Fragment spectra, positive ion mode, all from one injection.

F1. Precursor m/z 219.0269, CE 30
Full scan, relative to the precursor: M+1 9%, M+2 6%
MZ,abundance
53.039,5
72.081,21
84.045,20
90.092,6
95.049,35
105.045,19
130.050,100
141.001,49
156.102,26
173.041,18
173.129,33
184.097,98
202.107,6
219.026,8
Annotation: Small ions: 130.050 C5H8NO3+, 95.049 C6H7O+, 84.045 C4H6NO+, 53.039 C4H5+. RT 453 s.

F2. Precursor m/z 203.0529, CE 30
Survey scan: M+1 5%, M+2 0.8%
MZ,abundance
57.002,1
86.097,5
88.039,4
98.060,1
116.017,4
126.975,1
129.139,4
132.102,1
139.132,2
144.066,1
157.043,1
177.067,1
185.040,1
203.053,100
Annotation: Small ions: 98.060 C5H8NO+. RT 450 s.

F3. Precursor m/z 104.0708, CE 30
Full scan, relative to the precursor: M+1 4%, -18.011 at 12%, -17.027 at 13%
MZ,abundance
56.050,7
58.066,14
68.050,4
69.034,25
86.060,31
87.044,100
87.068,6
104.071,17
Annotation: Likely gamma-Aminobutyric acid, NCCCC(=O)O (C4H9NO2, [M+H]+). RT 456 s.
Annotated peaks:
  104.071 = C4H10NO2+ (precursor)
  87.044 = C4H7O2+
  86.060 = C4H8NO+
  69.034 = C4H5O+
  68.050 = C4H6N+
  58.066 = C3H8N+
  56.050 = C3H6N+
Ranked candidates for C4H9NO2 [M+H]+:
  gamma-Aminobutyric acid, NCCCC(=O)O: 0.75
  none of these: 0.25

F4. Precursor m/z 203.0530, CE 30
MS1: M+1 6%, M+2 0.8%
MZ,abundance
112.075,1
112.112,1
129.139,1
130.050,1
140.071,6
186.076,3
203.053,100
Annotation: Ion formula probably C6H12NaO6+. A better scan would help confirm this. RT 457 s.

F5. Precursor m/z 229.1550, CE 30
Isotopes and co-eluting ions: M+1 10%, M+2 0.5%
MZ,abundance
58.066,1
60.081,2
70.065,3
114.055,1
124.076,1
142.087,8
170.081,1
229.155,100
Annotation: Likely Tmap, CC(C(=O)N1CCCC1C(=O)[O-])[N+](C)(C)C (C11H21N2O3, [M]+). RT 452 s.
Annotated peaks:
  229.155 = C11H21N2O3+ (precursor)
  170.081 = C8H12NO3+
  142.087 = C7H12NO2+
  124.076 = C7H10NO+
  114.055 = C5H8NO2+
  70.065 = C4H8N+ pyrrolinium (proline/pyrrolidine immonium)
  60.081 = C3H10N+ protonated trimethylamine
  58.066 = C3H8N+
Ranked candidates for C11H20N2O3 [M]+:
  Tmap, CC(C(=O)N1CCCC1C(=O)[O-])[N+](C)(C)C: 0.71
  none of these: 0.29

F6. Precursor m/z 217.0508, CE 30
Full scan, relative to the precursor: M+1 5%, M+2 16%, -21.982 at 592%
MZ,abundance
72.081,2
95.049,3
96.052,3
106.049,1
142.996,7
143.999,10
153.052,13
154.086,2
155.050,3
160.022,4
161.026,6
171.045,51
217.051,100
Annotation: Ion formula probably C7H14NaO4S+. RT 448 s.
Annotated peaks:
  217.051 = C7H14NaO4S+ (precursor)
  171.045 = C6H12NaO2S+
  161.026 = C6H9O3S+
  155.050 = C6H12NaOS+
  153.052 = C6H10NaO3+
  95.049 = C6H7O+

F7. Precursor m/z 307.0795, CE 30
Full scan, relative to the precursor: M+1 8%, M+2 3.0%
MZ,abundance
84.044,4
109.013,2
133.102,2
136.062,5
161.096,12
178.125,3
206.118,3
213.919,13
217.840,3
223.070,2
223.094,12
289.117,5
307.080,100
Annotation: Ion formula C10H20KO8+; adduct and structure open. This ion alone may not settle the call. RT 450 s.

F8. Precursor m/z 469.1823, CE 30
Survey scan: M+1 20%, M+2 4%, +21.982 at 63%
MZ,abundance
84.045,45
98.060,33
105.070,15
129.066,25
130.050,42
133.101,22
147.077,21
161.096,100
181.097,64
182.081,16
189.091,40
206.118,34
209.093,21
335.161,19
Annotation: Ion C21H29N2O10+, likely [M+H]+ of C21H28N2O10; structure open. RT 458 s.
Annotated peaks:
  335.161 = C17H23N2O5+
  209.093 = C10H13N2O3+
  206.118 = C12H16NO2+
  189.091 = C12H13O2+
  182.081 = C9H12NO3+
  181.097 = C9H13N2O2+
  161.096 = C11H13O+
  147.077 = C5H11N2O3+
  133.101 = C10H13+
  130.050 = C5H8NO3+
  129.066 = C5H9N2O2+
  105.070 = C8H9+
  98.060 = C5H8NO+
  84.045 = C4H6NO+

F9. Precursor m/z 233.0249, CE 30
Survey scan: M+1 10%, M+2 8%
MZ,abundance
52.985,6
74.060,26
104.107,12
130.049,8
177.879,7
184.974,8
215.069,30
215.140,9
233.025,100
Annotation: Unassigned. RT 450 s.

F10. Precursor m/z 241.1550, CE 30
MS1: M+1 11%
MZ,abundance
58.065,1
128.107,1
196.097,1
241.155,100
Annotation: Ion C12H21N2O3+, likely [M+H]+ of C12H20N2O3; structure open. RT 450 s.
Annotated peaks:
  241.155 = C12H21N2O3+ (precursor)
  196.097 = C10H14NO3+
  128.107 = C7H14NO+
  58.065 = C3H8N+

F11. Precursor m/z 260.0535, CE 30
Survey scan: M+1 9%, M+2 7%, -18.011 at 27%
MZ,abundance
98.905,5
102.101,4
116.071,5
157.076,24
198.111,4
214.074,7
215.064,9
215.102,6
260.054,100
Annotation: Ion formula probably C6H15NO8P+. A better scan would help confirm this. RT 447 s.

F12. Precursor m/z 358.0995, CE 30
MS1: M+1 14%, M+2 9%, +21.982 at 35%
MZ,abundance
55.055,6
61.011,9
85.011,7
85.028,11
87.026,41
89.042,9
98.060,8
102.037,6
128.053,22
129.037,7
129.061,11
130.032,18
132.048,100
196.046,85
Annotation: [M+H]+ of C12H23NO7S2; a weak lead is CS(=O)CCCCC(=NO)SC1OC(CO)C(O)C(O)C1O or something close to it. RT 454 s.
Annotated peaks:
  196.046 = C6H14NO2S2+
  132.048 = C5H10NOS+
  130.032 = C5H8NOS+
  129.037 = C6H9OS+
  128.053 = C6H10NS+
  102.037 = C4H8NS+
  98.060 = C5H8NO+
  89.042 = C4H9S+
  87.026 = C4H7S+
  85.028 = C4H5O2+
  85.011 = C4H5S+
  61.011 = C2H5S+
  55.055 = C4H7+
Ranked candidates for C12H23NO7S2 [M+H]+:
  CS(=O)CCCCC(=NO)SC1OC(CO)C(O)C(O)C1O: 0.40
  none of these: 0.60

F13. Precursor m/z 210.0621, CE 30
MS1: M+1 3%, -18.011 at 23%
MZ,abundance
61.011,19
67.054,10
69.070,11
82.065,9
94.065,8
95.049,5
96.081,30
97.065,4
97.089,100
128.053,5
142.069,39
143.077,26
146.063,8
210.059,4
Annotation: Candidate ion formulas, none certain: C7H16NO2S2+ (score 0.84, explains 95%). The first would be C7H15NO2S2 as [M+H]+. Assuming C7H16NO2S2+: fragments: 146.063 C6H12NOS+, 142.069 C7H12NS+, 128.053 C6H10NS+, 96.081 C6H10N+, 95.049 C6H7O+, 94.065 C6H8N+, 82.065 C5H8N+, 69.070 C5H9+, 67.054 C5H7+, 61.011 C2H5S+. RT 453 s.

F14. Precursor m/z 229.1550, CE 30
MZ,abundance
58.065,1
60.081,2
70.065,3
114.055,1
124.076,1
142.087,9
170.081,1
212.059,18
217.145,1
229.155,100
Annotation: Ion formula probably C11H21N2O3+. The spectrum may be mixed. RT 456 s.

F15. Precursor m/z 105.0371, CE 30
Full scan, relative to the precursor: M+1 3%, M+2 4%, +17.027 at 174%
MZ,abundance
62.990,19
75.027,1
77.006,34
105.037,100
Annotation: Ion C4H9OS+, likely [M+H]+ of C4H8OS; structure open. RT 446 s.
Annotated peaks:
  105.037 = C4H9OS+ (precursor)
  77.006 = C2H5OS+
  62.990 = CH3OS+
Ranked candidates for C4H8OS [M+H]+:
  tetrahydrothiophene 1-oxide, O=S1CCCC1: 0.38
  none of these: 0.62

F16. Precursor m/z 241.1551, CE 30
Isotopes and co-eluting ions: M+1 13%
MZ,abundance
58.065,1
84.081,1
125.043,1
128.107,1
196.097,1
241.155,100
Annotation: Ion formula probably C12H21N2O3+. RT 457 s.
Annotated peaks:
  241.155 = C12H21N2O3+ (precursor)
  196.097 = C10H14NO3+
  128.107 = C7H14NO+
  84.081 = C5H10N+
  58.065 = C3H8N+

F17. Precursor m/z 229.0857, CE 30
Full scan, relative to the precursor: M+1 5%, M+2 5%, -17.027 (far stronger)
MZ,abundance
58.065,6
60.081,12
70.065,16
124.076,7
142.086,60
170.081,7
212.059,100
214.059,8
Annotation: Mass differences fit NH3 to 212.059. Small ions: 124.076 C7H10NO+, 70.065 C4H8N+, 60.081 C3H10N+, 58.065 C3H8N+. RT 454 s.

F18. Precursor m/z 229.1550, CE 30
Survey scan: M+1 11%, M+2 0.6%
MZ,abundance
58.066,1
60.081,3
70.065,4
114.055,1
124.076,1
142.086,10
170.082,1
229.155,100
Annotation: Likely Tmap, CC(C(=O)N1CCCC1C(=O)[O-])[N+](C)(C)C (C11H21N2O3, [M]+). RT 446 s.
Annotated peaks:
  229.155 = C11H21N2O3+ (precursor)
  170.082 = C8H12NO3+
  142.086 = C7H12NO2+
  124.076 = C7H10NO+
  114.055 = C5H8NO2+
  70.065 = C4H8N+ pyrrolinium (proline/pyrrolidine immonium)
  60.081 = C3H10N+ protonated trimethylamine
  58.066 = C3H8N+
Ranked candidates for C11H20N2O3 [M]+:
  Tmap, CC(C(=O)N1CCCC1C(=O)[O-])[N+](C)(C)C: 0.71
  none of these: 0.29

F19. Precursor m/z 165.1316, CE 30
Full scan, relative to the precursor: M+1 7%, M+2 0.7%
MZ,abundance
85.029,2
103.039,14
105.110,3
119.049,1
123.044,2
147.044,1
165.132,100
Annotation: Mass differences fit C2H4O2 to 105.110. RT 454 s.

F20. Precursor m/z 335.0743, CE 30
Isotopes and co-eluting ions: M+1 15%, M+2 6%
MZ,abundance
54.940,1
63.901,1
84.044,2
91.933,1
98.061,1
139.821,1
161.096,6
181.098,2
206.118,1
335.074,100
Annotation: Ion formula C11H20KO9+; adduct and structure open. This ion alone may not settle the call. RT 449 s.

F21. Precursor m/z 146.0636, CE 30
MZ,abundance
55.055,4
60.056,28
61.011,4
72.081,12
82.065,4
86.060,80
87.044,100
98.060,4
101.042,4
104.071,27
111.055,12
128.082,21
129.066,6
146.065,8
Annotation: Ion formula probably C6H12NOS+. A better scan would help confirm this. The spectrum may be mixed. RT 447 s.

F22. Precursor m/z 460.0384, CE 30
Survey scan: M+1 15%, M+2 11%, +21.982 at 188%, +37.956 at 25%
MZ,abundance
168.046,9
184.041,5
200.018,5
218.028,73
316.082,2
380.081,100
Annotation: Likely Glucoraphanin, C[S+]([O-])CCCCC(=NOS(=O)(=O)O)SC1OC(CO)C(O)C(O)C1O (C12H23NO10S3, [M+Na]+). Class: Organooxygen compounds. RT 454 s.
Annotated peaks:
  380.081 = C12H23NNaO7S2+
  168.046 = C6H11NNaOS+
Ranked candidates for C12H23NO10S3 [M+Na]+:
  Glucoraphanin, C[S+]([O-])CCCCC(=NOS(=O)(=O)O)SC1OC(CO)C(O)C(O)C1O: 0.82
  none of these: 0.18

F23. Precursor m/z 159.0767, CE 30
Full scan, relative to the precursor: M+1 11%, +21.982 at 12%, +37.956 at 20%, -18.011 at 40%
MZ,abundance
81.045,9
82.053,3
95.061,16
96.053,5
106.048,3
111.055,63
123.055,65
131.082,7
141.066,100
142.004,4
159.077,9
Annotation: Likely 1-(1H-imidazol-4-yl)propane-1,2,3-triol, OCC(O)C(O)c1c[nH]cn1 (C6H10N2O3, [M+H]+). Class: Azoles. RT 446 s.
Annotated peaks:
  159.077 = C6H11N2O3+ (precursor)
  141.066 = C6H9N2O2+
  131.082 = C5H11N2O2+
  123.055 = C6H7N2O+
  111.055 = C5H7N2O+
  95.061 = C5H7N2+
  81.045 = C4H5N2+
Ranked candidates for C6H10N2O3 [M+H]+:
  1-(1H-imidazol-4-yl)propane-1,2,3-triol, OCC(O)C(O)c1c[nH]cn1: 0.75
  none of these: 0.25

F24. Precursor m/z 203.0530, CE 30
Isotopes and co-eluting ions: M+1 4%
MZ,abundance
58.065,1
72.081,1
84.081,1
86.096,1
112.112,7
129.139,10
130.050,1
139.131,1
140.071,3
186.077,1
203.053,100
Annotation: Ion formula probably C6H12NaO6+. A better scan would help confirm this. RT 453 s.

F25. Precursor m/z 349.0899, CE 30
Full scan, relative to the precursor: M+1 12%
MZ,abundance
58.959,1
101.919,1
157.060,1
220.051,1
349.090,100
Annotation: Ion formula probably C15H18NaO8+. RT 449 s.

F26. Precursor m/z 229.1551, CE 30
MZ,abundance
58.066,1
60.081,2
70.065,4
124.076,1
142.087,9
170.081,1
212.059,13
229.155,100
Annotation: Ion formula probably C11H21N2O3+. The spectrum may be mixed. RT 459 s.
Annotated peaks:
  229.155 = C11H21N2O3+ (precursor)
  170.081 = C8H12NO3+
  142.087 = C7H12NO2+
  124.076 = C7H10NO+
  70.065 = C4H8N+
  60.081 = C3H10N+
  58.066 = C3H8N+
Ranked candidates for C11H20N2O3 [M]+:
  Tmap, CC(C(=O)N1CCCC1C(=O)[O-])[N+](C)(C)C: 0.10
  none of these: 0.90

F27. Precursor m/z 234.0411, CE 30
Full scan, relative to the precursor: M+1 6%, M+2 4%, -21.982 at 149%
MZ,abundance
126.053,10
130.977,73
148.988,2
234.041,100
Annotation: Ion formula probably C6H13NNaO5S+. RT 454 s.
Annotated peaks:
  234.041 = C6H13NNaO5S+ (precursor)
  130.977 = C2H4NaO3S+
  126.053 = C4H9NNaO2+
Ranked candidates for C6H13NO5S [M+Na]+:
  C[N+](C)(CCS(=O)(=O)O)CC(=O)[O-] (in silico): 0.15
  none of these: 0.85

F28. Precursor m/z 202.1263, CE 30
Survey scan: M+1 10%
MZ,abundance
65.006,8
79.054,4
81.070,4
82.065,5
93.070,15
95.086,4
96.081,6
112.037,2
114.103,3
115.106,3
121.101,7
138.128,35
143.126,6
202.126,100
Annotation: Likely 9-methanesulfinylnonanenitrile, C[S+]([O-])CCCCCCCCC#N (C10H19NOS, [M+H]+). RT 448 s.
Annotated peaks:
  202.126 = C10H20NOS+ (precursor)
  138.128 = C9H16N+
  121.101 = C9H13+
  96.081 = C6H10N+
  95.086 = C7H11+
  93.070 = C7H9+
  82.065 = C5H8N+
  81.070 = C6H9+
  79.054 = C6H7+
  65.006 = CH5OS+
Ranked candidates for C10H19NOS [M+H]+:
  9-methanesulfinylnonanenitrile, C[S+]([O-])CCCCCCCCC#N: 0.76
  none of these: 0.24

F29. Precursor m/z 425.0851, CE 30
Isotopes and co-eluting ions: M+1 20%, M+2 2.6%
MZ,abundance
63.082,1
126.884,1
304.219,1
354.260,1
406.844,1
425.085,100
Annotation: Ion formula C17H22KO10+; adduct and structure open. This ion alone may not settle the call. RT 446 s.

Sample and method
Species: Arabidopsis thaliana
Instrument: Thermo Q Exactive HF hybrid Orbitrap
Method: HILIC amide, positive mode
Material: plant tissue
Title: Arabidopsis Nit1 knockout metabolomics
